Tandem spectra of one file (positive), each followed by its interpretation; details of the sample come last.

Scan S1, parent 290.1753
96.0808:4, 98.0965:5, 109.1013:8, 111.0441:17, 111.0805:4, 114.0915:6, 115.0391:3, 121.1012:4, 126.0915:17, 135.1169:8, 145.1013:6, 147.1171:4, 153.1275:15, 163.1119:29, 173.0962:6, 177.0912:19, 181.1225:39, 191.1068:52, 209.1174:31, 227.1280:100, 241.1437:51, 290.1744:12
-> Ion formula probably C17H24NO3+. RT = 9.2 min

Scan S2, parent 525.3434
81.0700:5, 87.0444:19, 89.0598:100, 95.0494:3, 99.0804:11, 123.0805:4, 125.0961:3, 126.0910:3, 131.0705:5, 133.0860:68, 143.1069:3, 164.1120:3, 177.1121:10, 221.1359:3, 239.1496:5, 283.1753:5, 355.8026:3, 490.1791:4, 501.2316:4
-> Small ions: 133.0860 C6H13O3+, 89.0598 C4H9O2+, 87.0444 C4H7O2+. Commonly read as 133.0860 (polyethylene glycol unit), 89.0598 (polyethylene glycol unit), though other structures fit. Formula candidates: C29H49O8+ (80% of fragment height). RT = 6.4 min

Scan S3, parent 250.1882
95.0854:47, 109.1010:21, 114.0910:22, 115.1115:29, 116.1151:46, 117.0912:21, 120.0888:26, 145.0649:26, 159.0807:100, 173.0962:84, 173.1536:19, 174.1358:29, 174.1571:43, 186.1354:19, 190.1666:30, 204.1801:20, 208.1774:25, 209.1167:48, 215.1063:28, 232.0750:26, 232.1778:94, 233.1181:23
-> Mass differences fit H2O to 232.1778, C2H2O to 208.1774, C2H4O2 to 190.1666. Ion formula probably C16H25O2+. The selected precursor is its M+1 isotope peak. RT = 8.3 min

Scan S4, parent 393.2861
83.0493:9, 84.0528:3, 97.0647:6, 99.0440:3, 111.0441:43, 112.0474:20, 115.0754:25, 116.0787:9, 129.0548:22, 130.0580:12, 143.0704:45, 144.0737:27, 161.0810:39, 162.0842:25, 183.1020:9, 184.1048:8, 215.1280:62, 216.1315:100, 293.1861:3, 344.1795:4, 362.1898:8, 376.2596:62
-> Mass differences fit NH3 to 376.2596. Small ions: 161.0810 C7H13O4+, 143.0704 C7H11O3+, 111.0441 C6H7O2+. RT = 9.5 min

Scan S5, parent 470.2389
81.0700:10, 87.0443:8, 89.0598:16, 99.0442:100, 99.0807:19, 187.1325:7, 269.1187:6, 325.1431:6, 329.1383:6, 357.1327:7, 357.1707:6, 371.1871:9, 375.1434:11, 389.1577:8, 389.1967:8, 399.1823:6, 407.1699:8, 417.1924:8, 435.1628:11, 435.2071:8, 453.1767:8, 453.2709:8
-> Likely formula C23H32O9 ([M+NH4]+, ion C23H36NO9+). RT = 6.4 min

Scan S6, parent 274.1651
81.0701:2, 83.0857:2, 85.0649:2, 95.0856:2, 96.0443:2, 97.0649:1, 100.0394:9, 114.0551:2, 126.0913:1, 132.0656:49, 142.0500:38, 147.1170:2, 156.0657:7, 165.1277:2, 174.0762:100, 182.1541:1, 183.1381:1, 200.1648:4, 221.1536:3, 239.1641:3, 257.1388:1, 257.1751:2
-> Ion formula probably C13H24NO5+. RT = 6.4 min

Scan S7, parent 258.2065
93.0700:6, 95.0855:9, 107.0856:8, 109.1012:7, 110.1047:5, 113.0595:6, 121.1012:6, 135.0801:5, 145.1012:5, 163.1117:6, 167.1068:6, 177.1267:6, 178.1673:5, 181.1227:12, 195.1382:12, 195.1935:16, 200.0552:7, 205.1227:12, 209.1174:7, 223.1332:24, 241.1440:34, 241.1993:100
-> Ion formula probably C14H28NO3+. Some main peaks are unassigned, so the spectrum may be mixed. RT = 7.0 min

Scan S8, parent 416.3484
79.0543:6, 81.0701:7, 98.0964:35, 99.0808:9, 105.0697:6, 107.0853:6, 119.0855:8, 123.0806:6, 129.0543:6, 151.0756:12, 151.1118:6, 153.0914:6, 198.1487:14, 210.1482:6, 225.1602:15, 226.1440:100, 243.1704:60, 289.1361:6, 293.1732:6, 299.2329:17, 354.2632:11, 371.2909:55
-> Mass differences fit C2H7N to 371.2909. Small ions: 151.0756 C9H11O2+, 99.0808 C6H11O+, 98.0964 C6H12N+. Formula candidates: C22H46N3O4+ (86% of fragment height). RT = 8.8 min

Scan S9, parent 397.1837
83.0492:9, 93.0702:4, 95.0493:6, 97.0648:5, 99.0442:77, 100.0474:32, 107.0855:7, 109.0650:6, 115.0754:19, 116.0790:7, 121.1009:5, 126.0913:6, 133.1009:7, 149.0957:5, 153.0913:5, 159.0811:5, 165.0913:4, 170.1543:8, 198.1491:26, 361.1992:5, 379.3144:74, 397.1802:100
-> Small ions: 115.0754 C6H11O2+, 99.0442 C5H7O2+, 83.0492 C5H7O+. RT = 9.6 min

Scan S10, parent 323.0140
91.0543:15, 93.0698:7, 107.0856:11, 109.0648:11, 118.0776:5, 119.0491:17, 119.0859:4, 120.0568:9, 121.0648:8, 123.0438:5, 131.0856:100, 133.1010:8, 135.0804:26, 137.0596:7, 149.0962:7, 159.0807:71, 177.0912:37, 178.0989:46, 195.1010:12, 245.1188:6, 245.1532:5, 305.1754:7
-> Small ions: 109.0648 C7H9O+, 107.0856 C8H11+, 91.0543 C7H7+. RT = 7.9 min

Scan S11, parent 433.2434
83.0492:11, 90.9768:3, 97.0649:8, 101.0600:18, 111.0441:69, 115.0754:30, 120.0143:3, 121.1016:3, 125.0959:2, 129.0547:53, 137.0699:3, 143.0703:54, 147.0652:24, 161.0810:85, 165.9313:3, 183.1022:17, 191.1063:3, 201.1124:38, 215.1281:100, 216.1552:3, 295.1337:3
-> Likely formula C21H36O9 ([M+H]+, ion C21H37O9+). RT = 8.9 min

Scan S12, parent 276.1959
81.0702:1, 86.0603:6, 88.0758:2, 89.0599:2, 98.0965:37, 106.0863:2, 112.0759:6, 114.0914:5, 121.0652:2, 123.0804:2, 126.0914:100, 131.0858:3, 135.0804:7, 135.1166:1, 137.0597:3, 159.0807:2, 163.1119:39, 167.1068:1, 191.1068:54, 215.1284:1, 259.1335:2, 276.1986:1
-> Ion formula probably C17H26NO2+. RT = 8.3 min

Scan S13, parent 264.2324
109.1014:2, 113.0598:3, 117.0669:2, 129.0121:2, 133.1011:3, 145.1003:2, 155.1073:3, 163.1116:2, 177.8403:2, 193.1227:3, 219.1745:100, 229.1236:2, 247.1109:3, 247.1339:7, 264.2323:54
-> Mass differences fit C2H7N to 219.1745. Composition C17H30NO+; not identified further. A better scan would help confirm this. RT = 7.8 min

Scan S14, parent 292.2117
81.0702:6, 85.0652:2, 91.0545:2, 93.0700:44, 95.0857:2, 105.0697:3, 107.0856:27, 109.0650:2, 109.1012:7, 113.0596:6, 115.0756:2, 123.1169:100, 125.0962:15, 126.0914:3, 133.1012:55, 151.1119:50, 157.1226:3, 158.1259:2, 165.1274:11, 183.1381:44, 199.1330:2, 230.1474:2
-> Likely formula C14H26O5 ([M+NH4]+, ion C14H30NO5+). RT = 7.5 min

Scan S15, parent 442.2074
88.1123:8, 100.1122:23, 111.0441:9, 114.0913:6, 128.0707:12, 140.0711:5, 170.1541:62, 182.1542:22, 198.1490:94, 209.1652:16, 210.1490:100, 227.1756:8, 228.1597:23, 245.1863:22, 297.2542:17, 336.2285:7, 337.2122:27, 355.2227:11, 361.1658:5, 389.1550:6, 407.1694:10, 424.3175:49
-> Ion formula probably C21H32NO9+. RT = 6.5 min

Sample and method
Source given for the study: environmental samples
Instrument: Q Exactive
This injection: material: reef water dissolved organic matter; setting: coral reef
Data set: Moorea2021 Diel PearlJam Recharge
